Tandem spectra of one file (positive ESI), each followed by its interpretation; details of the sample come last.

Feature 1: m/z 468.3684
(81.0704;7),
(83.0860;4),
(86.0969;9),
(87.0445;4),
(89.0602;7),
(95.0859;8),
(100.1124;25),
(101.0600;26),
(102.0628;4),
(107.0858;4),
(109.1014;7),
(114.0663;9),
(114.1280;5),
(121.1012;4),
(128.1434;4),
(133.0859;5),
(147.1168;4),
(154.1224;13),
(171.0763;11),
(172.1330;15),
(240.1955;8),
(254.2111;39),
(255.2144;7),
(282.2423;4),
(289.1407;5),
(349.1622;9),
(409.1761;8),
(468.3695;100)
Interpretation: Small ions: 171.0763 C7H11N2O3+, 147.1168 C11H15+, 128.1434 C8H18N+, 121.1012 C9H13+, 114.1280 C7H16N+, 109.1014 C8H13+, 107.0858 C8H11+, 101.0600 C5H9O2+, 100.1124 C6H14N+, 95.0859 C7H11+, 89.0602 C4H9O2+, 87.0445 C4H7O2+, 86.0969 C5H12N+, 83.0860 C6H11+, 81.0704 C6H9+. Often a marker: 89.0602 (polyethylene glycol unit), 86.0969 (leucine or isoleucine immonium); isomers are possible. Elutes at 4.3 min.

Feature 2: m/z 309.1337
(79.0548;14) <C6H7+>,
(81.0704;18) <C6H9+>,
(83.0861;12) <C6H11+>,
(85.0653;9) <C5H9O+>,
(91.0547;10) <C7H7+>,
(93.0703;16) <C7H9+>,
(95.0859;16) <C7H11+>,
(97.1016;7) <C7H13+>,
(105.0702;9) <C8H9+>,
(107.0858;44) <C8H11+>,
(109.1014;24) <C8H13+>,
(111.0806;8) <C7H11O+ loss of C9H10O5>,
(119.0857;10) <C9H11+ loss of C7H10O6>,
(121.1013;11) <C9H13+ loss of C7H8O6>,
(125.0961;15) <C8H13O+ loss of C8H8O5>,
(126.0220;14),
(133.1012;10),
(135.1167;10) <C10H15+ loss of C6H6O6>,
(149.1323;8) <C11H17+ loss of C5H4O6>,
(193.1221;8) <C12H17O2+ loss of C4H4O4>,
(249.1134;45) <C14H17O4+ loss of C2H4O2>,
(249.1497;24),
(250.1131;8),
(273.1843;9),
(275.2000;10),
(291.2000;20),
(293.2103;13),
(309.1356;100) <C16H21O6+ precursor>
Interpretation: Tentative composition C16H21O6+. Estimated probability 0.57. Elutes at 4.3 min.

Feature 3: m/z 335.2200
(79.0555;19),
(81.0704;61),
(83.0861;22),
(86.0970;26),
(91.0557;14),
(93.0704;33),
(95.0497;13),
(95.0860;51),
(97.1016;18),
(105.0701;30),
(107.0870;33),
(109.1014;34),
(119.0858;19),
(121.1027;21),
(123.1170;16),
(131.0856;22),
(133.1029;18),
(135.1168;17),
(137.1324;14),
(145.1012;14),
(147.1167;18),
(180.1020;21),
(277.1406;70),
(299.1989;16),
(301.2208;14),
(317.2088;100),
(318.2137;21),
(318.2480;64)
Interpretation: Precursor loses 2 H2O to 299.1989. Small ions: 147.1167 C11H15+, 145.1012 C11H13+, 137.1324 C10H17+, 135.1168 C10H15+, 131.0856 C10H11+, 123.1170 C9H15+, 119.0858 C9H11+, 109.1014 C8H13+, 105.0701 C8H9+, 97.1016 C7H13+, 95.0860 C7H11+, 95.0497 C6H7O+, 93.0704 C7H9+, 86.0970 C5H12N+, 83.0861 C6H11+, 81.0704 C6H9+. Often a marker: 86.0970 (leucine or isoleucine immonium); isomers are possible. Elutes at 4.3 min.

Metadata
Species: Homo sapiens
Instrument: Q Exactive
Preparation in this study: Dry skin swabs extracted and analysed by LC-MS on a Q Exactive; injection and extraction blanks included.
Study design: Skin swabs from the left hip of two human corpses were collected at multiple time points during a forensic decomposition study. The design follows days since placement and the transition before and after body rupture.
Material: skin swab, left hip (dry swab)
Time: 14 days since placement
Clinical group: post rupture
Study: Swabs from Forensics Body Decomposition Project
